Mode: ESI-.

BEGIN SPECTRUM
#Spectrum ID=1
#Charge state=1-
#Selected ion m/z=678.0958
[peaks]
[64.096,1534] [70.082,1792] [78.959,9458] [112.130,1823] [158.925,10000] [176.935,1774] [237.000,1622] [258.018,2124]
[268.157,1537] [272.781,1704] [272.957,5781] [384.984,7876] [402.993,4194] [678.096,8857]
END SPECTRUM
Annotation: The ion is C20H30N3O19P2-. Likely class: Pyrimidine nucleotides. RT 2.1 min. CE 35.
Peak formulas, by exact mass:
  m/z 78.959 O3P-
  m/z 237.000 C5H5N2O9-
  m/z 272.957 C5H7O9P2-
  m/z 678.096 precursor

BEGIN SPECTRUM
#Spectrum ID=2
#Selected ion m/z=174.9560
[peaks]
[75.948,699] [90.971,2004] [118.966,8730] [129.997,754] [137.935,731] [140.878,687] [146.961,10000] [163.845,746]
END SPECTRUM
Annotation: Reads as calcium adduct ion (CaC3H3O6-). RT 2.1 min. CE 35.

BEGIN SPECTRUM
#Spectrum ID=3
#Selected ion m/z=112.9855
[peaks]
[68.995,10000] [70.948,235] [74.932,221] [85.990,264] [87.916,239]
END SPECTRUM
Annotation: [M-H]- of C2HF3O2; best candidate, uncertain: Trifluoroacetic acid, O=C(O)C(F)(F)F. RT 2.1 min. CE 35.
Peak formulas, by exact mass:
  m/z 68.995 CF3- loss of CO2
Chance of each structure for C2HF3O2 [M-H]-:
  0.60 Trifluoroacetic acid, O=C(O)C(F)(F)F
  0.40 none of these

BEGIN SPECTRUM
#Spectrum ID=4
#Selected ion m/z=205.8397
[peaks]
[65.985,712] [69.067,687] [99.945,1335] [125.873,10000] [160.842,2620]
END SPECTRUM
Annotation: Reads as inorganic or metal-containing ion. A better scan would help confirm this. RT 2.1 min. CE 35.

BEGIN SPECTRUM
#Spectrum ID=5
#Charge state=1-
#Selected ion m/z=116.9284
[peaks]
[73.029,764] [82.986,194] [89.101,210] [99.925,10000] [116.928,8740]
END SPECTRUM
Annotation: Reads as inorganic or metal-containing ion. RT 2.1 min. CE 35.

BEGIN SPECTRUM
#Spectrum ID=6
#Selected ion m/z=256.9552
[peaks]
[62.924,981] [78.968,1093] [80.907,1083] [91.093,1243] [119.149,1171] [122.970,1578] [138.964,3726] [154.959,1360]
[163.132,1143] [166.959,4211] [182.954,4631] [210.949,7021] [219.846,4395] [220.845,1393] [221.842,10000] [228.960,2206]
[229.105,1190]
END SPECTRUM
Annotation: Reads as inorganic or metal-containing ion. RT 2.1 min. CE 35.

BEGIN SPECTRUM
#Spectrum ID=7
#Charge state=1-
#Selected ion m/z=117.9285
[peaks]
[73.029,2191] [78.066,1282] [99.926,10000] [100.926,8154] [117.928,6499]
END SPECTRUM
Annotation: Reads as inorganic or metal-containing ion. RT 2.1 min. CE 35.

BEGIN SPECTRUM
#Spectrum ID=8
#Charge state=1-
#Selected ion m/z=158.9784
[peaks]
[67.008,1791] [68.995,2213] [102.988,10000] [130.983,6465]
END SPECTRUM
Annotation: Reads as magnesium adduct ion (MgC3H3O6-). A better scan would help confirm this. RT 2.1 min. CE 35.

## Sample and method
Organism: Vibrio cholerae
Acquired on: Thermo Fusion Orbitrap
Strain: N16961 background
Material: bacterial cells
Method: rp neg
Sample: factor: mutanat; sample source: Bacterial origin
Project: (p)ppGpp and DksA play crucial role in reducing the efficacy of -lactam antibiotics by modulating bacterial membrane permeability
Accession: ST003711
